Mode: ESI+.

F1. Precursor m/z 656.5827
<83.0841, 3> <91.0559, 3> <95.0852, 5>[C7H11+] <107.0857, 4> <109.1031, 8>
<123.1187, 4> <135.1184, 3> <149.1324, 4> <161.1367, 3> <189.1680, 4>
<245.2294, 12> <263.2405, 14> <337.2747, 68>[C21H37O3+] <338.2785, 7> <341.3077, 100>[C21H41O3+]
<342.3083, 12> <359.3142, 3> <395.3695, 3> <603.5400, 66>[C39H71O4+ (loss of 2 H2O + NH3)] <604.5434, 15>
<620.5369, 4> <621.5369, 3>
Which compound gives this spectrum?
Best ion formula, uncertain: C39H78NO6+. RT 18.7 min.

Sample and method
Source given for the study: eudicotyledons
Mass spectrometer: Maxis II q-TOF
Preparation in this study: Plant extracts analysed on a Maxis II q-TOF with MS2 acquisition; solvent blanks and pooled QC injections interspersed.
Dataset: Various plant parts
